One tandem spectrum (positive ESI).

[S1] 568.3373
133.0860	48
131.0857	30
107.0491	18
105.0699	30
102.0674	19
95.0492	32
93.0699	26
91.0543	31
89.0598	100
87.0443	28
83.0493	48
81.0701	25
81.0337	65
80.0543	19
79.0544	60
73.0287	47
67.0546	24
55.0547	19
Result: Tentative formulas, best first: C30H51NO7P+ (96% of fragment height). By mass alone: 131.0857 C10H11+, 107.0491 C7H7O+, 105.0699 C8H9+, 95.0492 C6H7O+, 93.0699 C7H9+, 91.0543 C7H7+, 89.0598 C4H9O2+, 87.0443 C4H7O2+, 83.0493 C5H7O+, 81.0701 C6H9+, 81.0337 C5H5O+, 79.0544 C6H7+, 73.0287 C3H5O2+, 67.0546 C5H7+, 55.0547 C4H7+. Possible markers: 91.0543 (benzyl or tropylium), 89.0598 (polyethylene glycol unit). Retention time: 4.4 min.

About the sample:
Sample origin: Homo sapiens
Instrument: Q Exactive
This injection: material: feces; swab type: S1; extract: 90% ethanol; method: C18 RP-UHPLC Q Exactive positive
Title: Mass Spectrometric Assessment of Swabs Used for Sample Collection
